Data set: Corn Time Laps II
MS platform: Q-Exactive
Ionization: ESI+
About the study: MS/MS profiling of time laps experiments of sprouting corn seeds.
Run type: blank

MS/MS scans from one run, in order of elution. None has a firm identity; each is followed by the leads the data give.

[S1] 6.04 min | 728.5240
MAIN PEAKS, > 25 %: 599.5035 [C39H67O4+ (CH8NO4P lost)]. OTHER PEAKS, ≤ 25 %: 79.0545 [C6H7+] 81.0700 [C6H9+] 83.0856 93.0699 [C7H9+] 95.0856 [C7H11+] 107.0856 109.1011 [C8H13+] 121.1011 123.1169 [C9H15+] 169.0258 [C4H10O5P+] 263.2371 [C18H31O+].
ID: [M+NH4]+ of C40H71O8P; probably CCCCCC=CCC=CCCCCCCCC(=O)OCC(COP(=O)(O)OC)OC(=O)CCCCCCCC=CCC=CCCCCC or a near isomer. Class: Glycerophospholipids.
Ranked candidates for C40H71O8P [M+NH4]+: 73% CCCCCC=CCC=CCCCCCCCC(=O)OCC(COP(=O)(O)OC)OC(=O)CCCCCCCC=CCC=CCCCCC; 3% CCC=CCC=CCC=CCCCCCCCCCC(=O)OC(COC(=O)CCCCCCCC=CCCCCCC)COP(=O)(O)OC; 24% not listed

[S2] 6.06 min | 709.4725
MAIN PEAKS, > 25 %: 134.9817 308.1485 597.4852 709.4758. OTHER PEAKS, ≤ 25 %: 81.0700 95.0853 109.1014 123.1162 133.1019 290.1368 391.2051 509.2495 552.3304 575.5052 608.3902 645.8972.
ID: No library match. Formula: undetermined. Low-mass fragments fit 95.0853 C7H11+, 81.0700 C6H9+.

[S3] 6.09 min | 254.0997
MAIN PEAKS, > 25 %: 87.0441 [C4H7O2+ (C6H10NNaO3 lost)] 172.0969 [C8H14NO3+ (C2H3NaO2 lost)]. OTHER PEAKS, ≤ 25 %: 194.0790 [C8H13NNaO3+ (C2H4O2 lost)] 254.0996 [C10H17NNaO5+ precursor].
ID: [M+Na]+ of C10H17NO5; best candidate, uncertain: 2-[acetyl(2-acetyloxyethyl)amino]ethyl acetate, CC(=O)OCCN(CCOC(C)=O)C(C)=O. Class: Carboxylic acids and derivatives.
Ranked candidates for C10H17NO5 [M+Na]+: 65% 2-[acetyl(2-acetyloxyethyl)amino]ethyl acetate, CC(=O)OCCN(CCOC(C)=O)C(C)=O; 35% not listed

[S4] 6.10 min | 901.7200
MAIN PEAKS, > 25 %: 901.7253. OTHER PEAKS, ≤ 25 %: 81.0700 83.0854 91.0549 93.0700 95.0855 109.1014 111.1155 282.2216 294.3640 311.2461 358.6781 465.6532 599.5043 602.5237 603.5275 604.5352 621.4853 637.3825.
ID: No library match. Formula: undetermined. Low-mass fragments fit 109.1014 C8H13+, 95.0855 C7H11+, 93.0700 C7H9+, 91.0549 C7H7+, 83.0854 C6H11+, 81.0700 C6H9+. Commonly read as 91.0549 (benzyl or tropylium), though other structures fit.

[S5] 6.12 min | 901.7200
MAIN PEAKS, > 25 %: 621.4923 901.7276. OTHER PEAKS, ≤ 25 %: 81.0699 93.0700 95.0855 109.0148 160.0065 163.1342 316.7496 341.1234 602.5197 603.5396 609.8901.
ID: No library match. Formula: undetermined. Low-mass fragments fit 95.0855 C7H11+, 93.0700 C7H9+, 81.0699 C6H9+.

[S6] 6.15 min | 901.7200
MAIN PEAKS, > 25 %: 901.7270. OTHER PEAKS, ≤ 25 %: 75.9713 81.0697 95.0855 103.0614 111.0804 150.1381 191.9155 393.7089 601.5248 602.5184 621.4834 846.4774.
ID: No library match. Formula: undetermined. Low-mass fragments fit 111.0804 C7H11O+, 95.0855 C7H11+, 81.0697 C6H9+.

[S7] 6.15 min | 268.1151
MAIN PEAKS, > 25 %: 87.0441 [C4H7O2+ (C7H12NNaO3 lost)] 101.0598 [C5H9O2+ (C6H10NNaO3 lost)] 172.0969 [C8H14NO3+ (C3H5NaO2 lost)] 186.1126 [C9H16NO3+ (C2H3NaO2 lost)]. OTHER PEAKS, ≤ 25 %: 90.9767 268.1154 [C11H19NNaO5+ precursor].
ID: Likely formula C11H19NO5 ([M+Na]+, ion C11H19NNaO5+). This ion alone may not settle the call.

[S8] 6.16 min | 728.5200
MAIN PEAKS, > 25 %: 81.0701 [C6H9+] 95.0855 [C7H11+] 599.5034 [C39H67O4+ (CH8NO4P lost)]. OTHER PEAKS, ≤ 25 %: 85.1014 [C6H13+] 89.0597 93.0699 [C7H9+] 109.1013 [C8H13+] 133.0863 169.0262 [C4H10O5P+] 543.5266.
ID: [M+NH4]+ of C40H71O8P; a weak lead is CCCCCC=CCC=CCCCCCCCC(=O)OCC(COP(=O)(O)OC)OC(=O)CCCCCCCC=CCC=CCCCCC or something close to it. A better scan would help confirm this.
Ranked candidates for C40H71O8P [M+NH4]+: 68% CCCCCC=CCC=CCCCCCCCC(=O)OCC(COP(=O)(O)OC)OC(=O)CCCCCCCC=CCC=CCCCCC; 32% not listed

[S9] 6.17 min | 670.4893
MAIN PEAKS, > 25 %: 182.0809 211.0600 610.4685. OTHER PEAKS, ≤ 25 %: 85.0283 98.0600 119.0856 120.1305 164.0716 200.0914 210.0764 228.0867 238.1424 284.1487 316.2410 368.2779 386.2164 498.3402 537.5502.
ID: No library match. Formula: undetermined. Precursor loses C2H4O2 to 610.4685. Low-mass fragments fit 119.0856 C9H11+, 98.0600 C5H8NO+, 85.0283 C4H5O2+.

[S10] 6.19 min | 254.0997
MAIN PEAKS, > 25 %: 87.0441 [C4H7O2+ (C6H10NNaO3 lost)] 172.0968 [C8H14NO3+ (C2H3NaO2 lost)]. OTHER PEAKS, ≤ 25 %: 194.0789 [C8H13NNaO3+ (C2H4O2 lost)] 254.0995 [C10H17NNaO5+ precursor].
ID: [M+Na]+ of C10H17NO5; best candidate, uncertain: 2-[acetyl(2-acetyloxyethyl)amino]ethyl acetate, CC(=O)OCCN(CCOC(C)=O)C(C)=O. Class: Carboxylic acids and derivatives.
Ranked candidates for C10H17NO5 [M+Na]+: 65% 2-[acetyl(2-acetyloxyethyl)amino]ethyl acetate, CC(=O)OCCN(CCOC(C)=O)C(C)=O; 35% not listed

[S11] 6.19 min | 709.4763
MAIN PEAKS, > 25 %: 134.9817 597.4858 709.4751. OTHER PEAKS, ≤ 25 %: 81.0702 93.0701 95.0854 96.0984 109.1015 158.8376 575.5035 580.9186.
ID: Likely formula C38H71O8P ([M+Na]+, ion C38H71NaO8P+).

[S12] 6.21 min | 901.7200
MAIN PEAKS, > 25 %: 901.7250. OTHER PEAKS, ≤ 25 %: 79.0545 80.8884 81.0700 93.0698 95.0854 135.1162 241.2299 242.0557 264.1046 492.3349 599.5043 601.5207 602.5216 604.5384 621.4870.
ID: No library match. Formula: undetermined. Low-mass fragments fit 135.1162 C10H15+, 95.0854 C7H11+, 93.0698 C7H9+, 81.0700 C6H9+, 79.0545 C6H7+.

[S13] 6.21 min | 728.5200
MAIN PEAKS, > 25 %: 81.0701 [C6H9+] 95.0857 [C7H11+] 599.5049 [C39H67O4+ (CH8NO4P lost)]. OTHER PEAKS, ≤ 25 %: 93.0702 [C7H9+] 97.1009 [C7H13+] 107.0855 [C8H11+] 109.1014 [C8H13+] 123.1166 [C9H15+] 133.1015 [C10H13+] 149.0738 155.8925 169.0264 [C4H10O5P+] 263.2374 [C18H31O+] 457.4873 590.9112.
ID: [M+NH4]+ of C40H71O8P; probably CCCCCC=CCC=CCCCCCCCC(=O)OCC(COP(=O)(O)OC)OC(=O)CCCCCCCC=CCC=CCCCCC or a near isomer.
Ranked candidates for C40H71O8P [M+NH4]+: 72% CCCCCC=CCC=CCCCCCCCC(=O)OCC(COP(=O)(O)OC)OC(=O)CCCCCCCC=CCC=CCCCCC; 3% CCC=CCC=CCC=CCCCCCCCCCC(=O)OC(COC(=O)CCCCCCCC=CCCCCCC)COP(=O)(O)OC; 25% not listed

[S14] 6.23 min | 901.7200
MAIN PEAKS, > 25 %: 901.7261 [C57H98NaO6+ precursor]. OTHER PEAKS, ≤ 25 %: 79.0544 [C6H7+] 81.0700 [C6H9+] 83.0856 [C6H11+] 93.0700 [C7H9+] 95.0853 [C7H11+] 97.1011 [C7H13+] 109.1010 [C8H13+] 121.1019 [C9H13+] 123.1171 [C9H15+] 198.9623 599.5049 [C39H67O4+] 601.5162 [C37H70NaO4+] 602.5185 604.5343 621.4831 [C39H66NaO4+].
ID: Ion formula probably C57H98NaO6+.

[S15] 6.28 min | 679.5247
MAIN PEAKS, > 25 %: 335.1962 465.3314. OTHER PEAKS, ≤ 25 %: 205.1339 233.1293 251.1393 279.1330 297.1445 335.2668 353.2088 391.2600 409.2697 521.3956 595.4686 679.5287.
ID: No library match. Candidate ion formulas, none certain: C39H71N2O7+ (score 0.27, explains 94%).

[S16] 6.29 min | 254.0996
MAIN PEAKS, > 25 %: 87.0441 [C4H7O2+ (C6H10NNaO3 lost)] 172.0968 [C8H14NO3+ (C2H3NaO2 lost)]. OTHER PEAKS, ≤ 25 %: 194.0788 [C8H13NNaO3+ (C2H4O2 lost)] 254.0995 [C10H17NNaO5+ precursor].
ID: [M+Na]+ of C10H17NO5; best candidate, uncertain: 2-[acetyl(2-acetyloxyethyl)amino]ethyl acetate, CC(=O)OCCN(CCOC(C)=O)C(C)=O. Class: Carboxylic acids and derivatives.
Ranked candidates for C10H17NO5 [M+Na]+: 65% 2-[acetyl(2-acetyloxyethyl)amino]ethyl acetate, CC(=O)OCCN(CCOC(C)=O)C(C)=O; 35% not listed

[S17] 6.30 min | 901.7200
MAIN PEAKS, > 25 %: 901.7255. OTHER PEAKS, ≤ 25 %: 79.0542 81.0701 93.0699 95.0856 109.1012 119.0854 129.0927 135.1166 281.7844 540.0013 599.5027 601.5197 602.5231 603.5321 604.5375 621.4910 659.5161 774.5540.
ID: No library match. Formula: undetermined. Low-mass fragments fit 135.1166 C10H15+, 119.0854 C9H11+, 109.1012 C8H13+, 95.0856 C7H11+, 93.0699 C7H9+, 81.0701 C6H9+, 79.0542 C6H7+.

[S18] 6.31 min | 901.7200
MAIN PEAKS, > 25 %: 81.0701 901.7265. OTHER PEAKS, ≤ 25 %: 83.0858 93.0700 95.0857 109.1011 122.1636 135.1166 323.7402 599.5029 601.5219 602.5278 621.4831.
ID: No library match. Formula: undetermined. Low-mass fragments fit 135.1166 C10H15+, 109.1011 C8H13+, 95.0857 C7H11+, 93.0700 C7H9+, 83.0858 C6H11+, 81.0701 C6H9+.

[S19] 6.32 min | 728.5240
MAIN PEAKS, > 25 %: 81.0698 [C6H9+] 95.0856 [C7H11+] 599.5031 [C39H67O4+ (CH8NO4P lost)]. OTHER PEAKS, ≤ 25 %: 93.0697 [C7H9+] 109.1015 [C8H13+] 128.0979 153.0178 [C7H5O4+] 281.1689 286.0700 477.6873 526.0966 678.8090.
ID: [M+NH4]+ of C40H71O8P; a weak lead is CCCCCC=CCC=CCCCCCCCC(=O)OCC(COP(=O)(O)OC)OC(=O)CCCCCCCC=CCC=CCCCCC or something close to it.
Ranked candidates for C40H71O8P [M+NH4]+: 69% CCCCCC=CCC=CCCCCCCCC(=O)OCC(COP(=O)(O)OC)OC(=O)CCCCCCCC=CCC=CCCCCC; 3% CCC=CCC=CCC=CCCCCCCCCCC(=O)OC(COC(=O)CCCCCCCC=CCCCCCC)COP(=O)(O)OC; 28% not listed

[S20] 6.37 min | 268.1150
MAIN PEAKS, > 25 %: 87.0441 [C4H7O2+ (C7H12NNaO3 lost)] 90.9767 101.0597 [C5H9O2+ (C6H10NNaO3 lost)] 172.0968 [C8H14NO3+ (C3H5NaO2 lost)] 186.1124 [C9H16NO3+ (C2H3NaO2 lost)] 268.1154 [C11H19NNaO5+ precursor]. OTHER PEAKS, ≤ 25 %: 158.9634 194.0784.
ID: Ion formula probably C11H19NNaO5+. This ion alone may not settle the call.

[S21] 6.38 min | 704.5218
MAIN PEAKS, > 25 %: 575.5032 [C37H67O4+ (CH8NO4P lost)]. OTHER PEAKS, ≤ 25 %: 79.0544 81.0700 [C6H9+] 83.0855 95.0856 [C7H11+] 97.1013 109.1011 [C8H13+] 121.1010 123.1173 169.0266 [C4H10O5P+] 239.2370 575.4127.
ID: [M+NH4]+ of C38H71O8P; a weak lead is CCCCCC=CCC=CCCCCCCCC(=O)OC(COC(=O)CCCCCCCCCCCCCCC)COP(=O)(O)OC or something close to it. Class: Glycerophospholipids.
Ranked candidates for C38H71O8P [M+NH4]+: 55% CCCCCC=CCC=CCCCCCCCC(=O)OC(COC(=O)CCCCCCCCCCCCCCC)COP(=O)(O)OC; 4% CCCCCC=CCC=CCCCCCCCC(=O)OCC(COP(=O)(O)OC)OC(=O)CCCCCCCCCCCCCCC (in silico); 3% CCCCCC=CCCCCCCCC(=O)OCC(COP(=O)(O)OC)OC(=O)CCCCCCCC=CCCCCCCCCC; 38% not listed

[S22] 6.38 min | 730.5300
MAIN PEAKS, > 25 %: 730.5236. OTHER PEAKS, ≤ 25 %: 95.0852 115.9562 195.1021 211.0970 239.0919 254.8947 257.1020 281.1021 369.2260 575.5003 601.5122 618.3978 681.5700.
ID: [M+NH4]+ of C40H71O8P; a weak lead is CCCCCC=CCC=CCCCCCCCC(=O)OCC(COP(=O)(O)OC)OC(=O)CCCCCCCC=CCC=CCCCCC or something close to it. The selected precursor is its M+2 isotope peak.
